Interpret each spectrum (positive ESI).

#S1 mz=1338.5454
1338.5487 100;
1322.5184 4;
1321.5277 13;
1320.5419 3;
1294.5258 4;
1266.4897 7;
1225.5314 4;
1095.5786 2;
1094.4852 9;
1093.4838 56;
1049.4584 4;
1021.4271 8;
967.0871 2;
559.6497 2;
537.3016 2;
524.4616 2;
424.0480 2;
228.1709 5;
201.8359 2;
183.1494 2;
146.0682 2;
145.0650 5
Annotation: Ion formula probably C62H81N11NaO21+. Another ion of the same compound would help confirm this. Observed at 4.8 min.
Assigned peaks: 1338.5487: C62H81N11NaO21+ precursor; 1322.5184: C61H77N11NaO21+; 1320.5419: C62H79N11NaO20+; 1266.4897: C58H73N11NaO20+; 1225.5314: C61H77N8O19+; 228.1709: C11H22N3O2+; 183.1494: C10H19N2O+; 145.0650: C10H9O+

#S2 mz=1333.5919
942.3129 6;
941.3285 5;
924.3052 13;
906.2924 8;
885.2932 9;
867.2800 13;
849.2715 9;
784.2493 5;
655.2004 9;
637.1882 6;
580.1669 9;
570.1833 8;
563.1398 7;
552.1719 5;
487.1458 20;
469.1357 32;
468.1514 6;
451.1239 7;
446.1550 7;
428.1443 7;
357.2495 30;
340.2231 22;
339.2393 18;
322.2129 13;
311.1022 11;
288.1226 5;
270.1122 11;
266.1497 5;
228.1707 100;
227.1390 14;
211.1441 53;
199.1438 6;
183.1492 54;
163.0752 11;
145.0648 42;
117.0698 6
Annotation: Ion formula probably C62H85N12O21+. Another ion of the same compound would help confirm this. Observed at 4.8 min.
Assigned peaks: 357.2495: C17H33N4O4+; 339.2393: C17H31N4O3+; 322.2129: C17H28N3O3+; 288.1226: C16H18NO4+; 270.1122: C16H16NO3+; 266.1497: C13H20N3O3+; 228.1707: C11H22N3O2+; 227.1390: C11H19N2O3+; 211.1441: C11H19N2O2+; 199.1438: C10H19N2O2+; 183.1492: C10H19N2O+; 163.0752: C10H11O2+; 145.0648: C10H9O+; 117.0698: C9H9+

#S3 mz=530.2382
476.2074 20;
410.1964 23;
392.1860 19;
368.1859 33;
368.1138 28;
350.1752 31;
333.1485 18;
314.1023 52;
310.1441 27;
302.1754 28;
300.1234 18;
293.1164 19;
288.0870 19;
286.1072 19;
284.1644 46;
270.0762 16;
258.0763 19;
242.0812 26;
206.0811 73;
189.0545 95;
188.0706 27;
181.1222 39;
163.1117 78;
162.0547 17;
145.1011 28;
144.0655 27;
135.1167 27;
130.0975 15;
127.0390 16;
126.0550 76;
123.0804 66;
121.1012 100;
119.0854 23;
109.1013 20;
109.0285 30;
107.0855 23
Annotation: C28H36NO9+; most likely C28H35NO9 as [M+H]+. No structure assigned. Observed at 4.8 min.
Assigned peaks: 476.2074: C28H30NO6+; 410.1964: C24H28NO5+; 392.1860: C24H26NO4+; 368.1859: C22H26NO4+; 350.1752: C22H24NO3+; 333.1485: C22H21O3+; 314.1023: C17H16NO5+; 310.1441: C19H20NO3+; 302.1754: C18H24NO3+; 300.1234: C17H18NO4+; 293.1164: C19H17O3+; 288.0870: C15H14NO5+; 286.1072: C16H16NO4+; 284.1644: C18H22NO2+; 270.0762: C15H12NO4+; 258.0763: C14H12NO4+; 242.0812: C14H12NO3+; 206.0811: C11H12NO3+; 189.0545: C11H9O3+; 188.0706: C11H10NO2+; 181.1222: C11H17O2+; 163.1117: C11H15O+; 162.0547: C9H8NO2+; 145.1011: C11H13+; 144.0655: C6H10NO3+; 135.1167: C10H15+; 127.0390: C6H7O3+; 126.0550: C6H8NO2+; 123.0804: C8H11O+; 121.1012: C9H13+; 119.0854: C9H11+; 109.1013: C8H13+; 109.0285: C6H5O2+; 107.0855: C8H11+

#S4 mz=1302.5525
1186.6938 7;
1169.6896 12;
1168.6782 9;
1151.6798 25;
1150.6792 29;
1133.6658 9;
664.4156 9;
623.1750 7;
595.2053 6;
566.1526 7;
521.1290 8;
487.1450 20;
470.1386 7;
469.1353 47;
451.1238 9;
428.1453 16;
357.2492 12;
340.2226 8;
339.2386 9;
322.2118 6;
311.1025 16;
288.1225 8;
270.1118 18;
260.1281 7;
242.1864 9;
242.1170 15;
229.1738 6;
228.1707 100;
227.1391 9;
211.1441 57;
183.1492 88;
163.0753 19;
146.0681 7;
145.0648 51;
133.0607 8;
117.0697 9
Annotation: Low-mass fragments fit 117.0697 C9H9+. Observed at 4.8 min.

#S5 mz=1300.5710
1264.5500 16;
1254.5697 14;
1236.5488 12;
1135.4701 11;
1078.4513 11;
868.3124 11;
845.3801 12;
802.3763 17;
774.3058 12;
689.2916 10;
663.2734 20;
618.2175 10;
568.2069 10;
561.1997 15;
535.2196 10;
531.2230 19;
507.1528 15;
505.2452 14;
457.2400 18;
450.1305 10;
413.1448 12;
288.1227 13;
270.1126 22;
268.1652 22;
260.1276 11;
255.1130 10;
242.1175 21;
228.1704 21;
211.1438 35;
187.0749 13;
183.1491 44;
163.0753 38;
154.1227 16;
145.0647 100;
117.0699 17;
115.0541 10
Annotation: Mass differences fit 2 H2O to 1264.5500. Low-mass fragments fit 154.1227 C9H16NO+, 117.0699 C9H9+, 115.0541 C9H7+. Observed at 4.9 min.

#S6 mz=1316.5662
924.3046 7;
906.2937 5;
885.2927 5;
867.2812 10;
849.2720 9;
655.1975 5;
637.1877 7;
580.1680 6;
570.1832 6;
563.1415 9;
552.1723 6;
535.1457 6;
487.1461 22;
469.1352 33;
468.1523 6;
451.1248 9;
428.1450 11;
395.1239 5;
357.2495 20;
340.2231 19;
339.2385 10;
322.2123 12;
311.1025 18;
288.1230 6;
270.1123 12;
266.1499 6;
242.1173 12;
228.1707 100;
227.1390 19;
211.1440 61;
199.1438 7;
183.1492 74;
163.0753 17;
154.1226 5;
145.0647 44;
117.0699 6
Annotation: C62H82N11O21+; most likely C62H81N11O21 as [M+H]+. No structure assigned. Observed at 4.9 min.
Assigned peaks: 357.2495: C17H33N4O4+; 322.2123: C17H28N3O3+; 288.1230: C16H18NO4+; 270.1123: C16H16NO3+; 266.1499: C13H20N3O3+; 242.1173: C15H16NO2+; 228.1707: C11H22N3O2+; 227.1390: C11H19N2O3+; 211.1440: C11H19N2O2+; 199.1438: C10H19N2O2+; 183.1492: C10H19N2O+; 163.0753: C10H11O2+; 154.1226: C9H16NO+; 145.0647: C10H9O+; 117.0699: C9H9+

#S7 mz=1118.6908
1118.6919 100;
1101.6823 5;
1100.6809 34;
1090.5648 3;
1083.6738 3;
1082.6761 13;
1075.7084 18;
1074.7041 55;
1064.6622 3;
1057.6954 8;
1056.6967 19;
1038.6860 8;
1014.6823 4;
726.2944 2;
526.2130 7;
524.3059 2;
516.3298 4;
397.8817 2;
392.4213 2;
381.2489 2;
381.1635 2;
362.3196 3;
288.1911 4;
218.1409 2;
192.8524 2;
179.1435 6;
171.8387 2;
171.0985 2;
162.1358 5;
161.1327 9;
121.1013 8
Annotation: Mass differences fit H2O to 1100.6809. Low-mass fragments fit 161.1327 C12H17+, 121.1013 C9H13+. Observed at 4.9 min.

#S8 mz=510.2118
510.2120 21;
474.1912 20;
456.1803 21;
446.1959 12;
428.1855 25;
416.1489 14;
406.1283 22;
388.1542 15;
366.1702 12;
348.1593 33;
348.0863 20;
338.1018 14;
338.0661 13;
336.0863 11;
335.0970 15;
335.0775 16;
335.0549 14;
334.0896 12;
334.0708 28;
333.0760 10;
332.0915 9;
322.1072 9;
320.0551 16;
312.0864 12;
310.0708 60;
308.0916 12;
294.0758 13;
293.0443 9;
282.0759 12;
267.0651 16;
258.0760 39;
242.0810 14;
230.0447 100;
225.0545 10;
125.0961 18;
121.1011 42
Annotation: [M+H]+ of C28H31NO8; probably Hygrocin D, CCC1C=CC(O)C(C)OC(=O)C(C)=CC2C(=O)NC3=CC(=O)c4c(cc(C)c(O)c4C(=O)CC1)C32O or a near isomer. Likely class: Macrolactams. Observed at 4.9 min.
Chance of each structure for C28H31NO8 [M+H]+: 0.25 Hygrocin D, CCC1C=CC(O)C(C)OC(=O)C(C)=CC2C(=O)NC3=CC(=O)c4c(cc(C)c(O)c4C(=O)CC1)C32O; 0.06 Hygrocin A, CCC1C=CC(O)C(C)OC(=O)C(C)=CCC(=O)NC2=CC(=O)c3c(cc(C)c(O)c3C(=O)CC1)C2=O; 0.06 Hygrocin F, CCC1C=CC(C(C)O)OC(=O)C(C)=CC2C(=O)NC3=CC(=O)c4c(cc(C)c(O)c4C(=O)CC1)C32O; 0.63 other
Assigned peaks: 510.2120: C28H32NO8+ precursor; 474.1912: C28H28NO6+; 456.1803: C28H26NO5+; 446.1959: C27H28NO5+; 428.1855: C27H26NO4+; 416.1489: C25H22NO5+; 406.1283: C23H20NO6+; 388.1542: C24H22NO4+; 366.1702: C22H24NO4+; 348.1593: C22H22NO3+; 348.0863: C20H14NO5+; 338.1018: C19H16NO5+; 338.0661: C18H12NO6+; 336.0863: C19H14NO5+; 335.0549: C19H11O6+; 334.0708: C19H12NO5+; 333.0760: C20H13O5+; 332.0915: C20H14NO4+; 322.1072: C19H16NO4+; 320.0551: C18H10NO5+; 312.0864: C17H14NO5+; 310.0708: C17H12NO5+; 308.0916: C18H14NO4+; 294.0758: C17H12NO4+; 293.0443: C17H9O5+; 282.0759: C16H12NO4+; 267.0651: C16H11O4+; 258.0760: C14H12NO4+; 242.0810: C14H12NO3+; 230.0447: C12H8NO4+; 225.0545: C14H9O3+; 125.0961: C8H13O+; 121.1011: C9H13+

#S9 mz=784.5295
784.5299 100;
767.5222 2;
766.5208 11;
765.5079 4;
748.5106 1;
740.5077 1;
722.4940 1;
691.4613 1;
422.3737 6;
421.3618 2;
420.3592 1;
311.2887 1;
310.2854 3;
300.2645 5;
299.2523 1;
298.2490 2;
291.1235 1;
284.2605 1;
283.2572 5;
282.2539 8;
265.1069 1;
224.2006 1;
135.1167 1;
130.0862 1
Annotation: Mass differences fit H2O to 766.5208. Low-mass fragments fit 130.0862 C6H12NO2+. Observed at 4.9 min.

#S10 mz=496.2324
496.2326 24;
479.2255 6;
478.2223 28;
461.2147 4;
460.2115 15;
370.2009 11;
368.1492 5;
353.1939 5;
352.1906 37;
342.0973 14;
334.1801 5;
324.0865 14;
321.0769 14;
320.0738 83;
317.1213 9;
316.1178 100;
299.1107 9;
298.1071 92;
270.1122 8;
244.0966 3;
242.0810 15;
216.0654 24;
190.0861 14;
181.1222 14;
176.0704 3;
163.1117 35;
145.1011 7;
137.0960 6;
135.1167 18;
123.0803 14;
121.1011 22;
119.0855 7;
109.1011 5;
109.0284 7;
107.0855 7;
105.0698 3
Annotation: C28H34NO7+; most likely C28H33NO7 as [M+H]+. No structure assigned. Observed at 4.9 min.
Chance of each structure: 0.07 CCC1C=CC(O)C(C)OC(=O)C(C)=CCC(=O)Nc2cc(O)cc3c2OC(=CC(=O)CC1)C(C)=C3 as [M+H]+ (in silico); 0.06 CCC1C=CC(O)C(C)OC(=O)C(C)=CCC(=O)Nc2cc(O)cc3c2OC2(CC1)CC(=O)C(C)C3O2 as [M+H-H2O]+; 0.04 CCC1C=CC(C(C)O)OC(=O)C(C)=CCC(=O)Nc2cc(O)cc3c2OC2(CC1)CC(=O)C(C)C3O2 as [M+H-H2O]+; 0.83 other
Assigned peaks: 496.2326: C28H34NO7+ precursor; 478.2223: C28H32NO6+; 460.2115: C28H30NO5+; 370.2009: C22H28NO4+; 368.1492: C21H22NO5+; 352.1906: C22H26NO3+; 342.0973: C18H16NO6+; 334.1801: C22H24NO2+; 324.0865: C18H14NO5+; 316.1178: C17H18NO5+; 298.1071: C17H16NO4+; 270.1122: C16H16NO3+; 242.0810: C14H12NO3+; 216.0654: C12H10NO3+; 190.0861: C11H12NO2+; 181.1222: C11H17O2+; 163.1117: C11H15O+; 145.1011: C11H13+; 137.0960: C9H13O+; 135.1167: C10H15+; 123.0803: C8H11O+; 121.1011: C9H13+; 119.0855: C9H11+; 109.1011: C8H13+; 109.0284: C6H5O2+; 107.0855: C8H11+

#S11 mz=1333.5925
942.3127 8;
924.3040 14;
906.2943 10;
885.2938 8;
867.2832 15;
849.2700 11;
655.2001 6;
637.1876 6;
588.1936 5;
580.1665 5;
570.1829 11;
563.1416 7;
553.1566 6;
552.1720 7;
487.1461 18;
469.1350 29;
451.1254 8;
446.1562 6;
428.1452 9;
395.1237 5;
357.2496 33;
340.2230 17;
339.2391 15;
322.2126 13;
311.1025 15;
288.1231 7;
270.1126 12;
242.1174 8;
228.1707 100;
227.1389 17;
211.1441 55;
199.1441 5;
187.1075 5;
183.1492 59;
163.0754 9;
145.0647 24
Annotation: Ion formula probably C62H85N12O21+. Another ion of the same compound would help confirm this. Observed at 4.9 min.
Assigned peaks: 340.2230: C17H30N3O4+; 339.2391: C17H31N4O3+; 322.2126: C17H28N3O3+; 288.1231: C16H18NO4+; 270.1126: C16H16NO3+; 242.1174: C15H16NO2+; 228.1707: C11H22N3O2+; 227.1389: C11H19N2O3+; 211.1441: C11H19N2O2+; 199.1441: C10H19N2O2+; 187.1075: C8H15N2O3+; 183.1492: C10H19N2O+; 163.0754: C10H11O2+; 145.0647: C10H9O+

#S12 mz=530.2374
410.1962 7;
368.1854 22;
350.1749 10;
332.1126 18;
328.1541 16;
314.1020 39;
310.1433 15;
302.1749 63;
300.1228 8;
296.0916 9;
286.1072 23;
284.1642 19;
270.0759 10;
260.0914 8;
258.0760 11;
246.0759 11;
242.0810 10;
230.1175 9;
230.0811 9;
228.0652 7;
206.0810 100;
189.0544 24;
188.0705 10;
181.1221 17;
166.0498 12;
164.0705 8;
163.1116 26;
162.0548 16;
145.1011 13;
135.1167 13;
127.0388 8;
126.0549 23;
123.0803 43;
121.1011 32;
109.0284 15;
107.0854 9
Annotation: C28H36NO9+; most likely C28H35NO9 as [M+H]+. No structure assigned. Observed at 4.9 min.
Assigned peaks: 410.1962: C24H28NO5+; 368.1854: C22H26NO4+; 350.1749: C22H24NO3+; 332.1126: C17H18NO6+; 328.1541: C19H22NO4+; 314.1020: C17H16NO5+; 310.1433: C19H20NO3+; 302.1749: C18H24NO3+; 300.1228: C17H18NO4+; 296.0916: C17H14NO4+; 286.1072: C16H16NO4+; 284.1642: C18H22NO2+; 270.0759: C15H12NO4+; 260.0914: C14H14NO4+; 258.0760: C14H12NO4+; 246.0759: C13H12NO4+; 242.0810: C14H12NO3+; 230.1175: C14H16NO2+; 230.0811: C13H12NO3+; 228.0652: C13H10NO3+; 206.0810: C11H12NO3+; 189.0544: C11H9O3+; 188.0705: C11H10NO2+; 181.1221: C11H17O2+; 166.0498: C8H8NO3+; 164.0705: C9H10NO2+; 163.1116: C11H15O+; 162.0548: C9H8NO2+; 145.1011: C11H13+; 135.1167: C10H15+; 127.0388: C6H7O3+; 126.0549: C6H8NO2+; 123.0803: C8H11O+; 121.1011: C9H13+; 109.0284: C6H5O2+; 107.0854: C8H11+

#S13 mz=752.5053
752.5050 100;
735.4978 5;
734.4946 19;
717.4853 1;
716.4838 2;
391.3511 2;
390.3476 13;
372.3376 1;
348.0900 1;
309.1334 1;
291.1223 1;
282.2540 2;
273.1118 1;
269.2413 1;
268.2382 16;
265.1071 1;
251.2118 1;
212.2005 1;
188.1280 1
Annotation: Mass differences fit H2O to 734.4946. Formula candidates: C40H70N3O10+, score 0.30. Observed at 5.0 min.

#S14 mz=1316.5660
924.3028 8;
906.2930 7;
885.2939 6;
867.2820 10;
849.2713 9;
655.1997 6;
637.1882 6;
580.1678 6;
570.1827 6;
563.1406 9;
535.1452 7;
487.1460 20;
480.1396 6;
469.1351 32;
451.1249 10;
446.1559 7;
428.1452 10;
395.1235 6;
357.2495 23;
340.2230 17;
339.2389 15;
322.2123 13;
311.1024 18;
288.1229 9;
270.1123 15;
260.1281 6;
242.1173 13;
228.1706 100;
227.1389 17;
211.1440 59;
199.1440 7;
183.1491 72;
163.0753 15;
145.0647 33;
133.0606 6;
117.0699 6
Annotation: C62H82N11O21+; most likely C62H81N11O21 as [M+H]+. No structure assigned. Observed at 5.0 min.
Assigned peaks: 357.2495: C17H33N4O4+; 340.2230: C17H30N3O4+; 339.2389: C17H31N4O3+; 322.2123: C17H28N3O3+; 288.1229: C16H18NO4+; 270.1123: C16H16NO3+; 260.1281: C15H18NO3+; 242.1173: C15H16NO2+; 228.1706: C11H22N3O2+; 227.1389: C11H19N2O3+; 211.1440: C11H19N2O2+; 199.1440: C10H19N2O2+; 183.1491: C10H19N2O+; 163.0753: C10H11O2+; 145.0647: C10H9O+; 133.0606: C4H9N2O3+; 117.0699: C9H9+

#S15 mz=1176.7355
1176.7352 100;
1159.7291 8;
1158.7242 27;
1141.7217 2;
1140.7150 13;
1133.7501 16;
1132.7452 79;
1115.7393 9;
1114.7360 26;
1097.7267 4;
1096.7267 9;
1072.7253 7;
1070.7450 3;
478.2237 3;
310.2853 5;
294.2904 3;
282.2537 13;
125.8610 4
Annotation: Mass differences fit H2O to 1158.7242, 2 H2O to 1140.7150, CO2 to 1132.7452. Observed at 5.0 min.

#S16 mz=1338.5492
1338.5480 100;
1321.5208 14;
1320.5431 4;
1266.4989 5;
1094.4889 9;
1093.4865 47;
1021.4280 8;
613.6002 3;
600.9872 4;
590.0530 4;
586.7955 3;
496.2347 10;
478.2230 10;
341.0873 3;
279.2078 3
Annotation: C62H81N11NaO21+; most likely C62H81N11O21 as [M+Na]+. No structure assigned. Another ion of the same compound would help confirm this. Observed at 5.0 min.
Assigned peaks: 1338.5480: C62H81N11NaO21+ precursor; 1321.5208: C62H78N10NaO21+

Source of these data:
Organism: Streptomyces sp.
Acquired on: Q Exactive
Run details: medium: ISP-2 agar; method: C18 reversed phase, positive mode DDA, Q Exactive; extract: methanol; material: culture extract; time: 14 days
Dataset: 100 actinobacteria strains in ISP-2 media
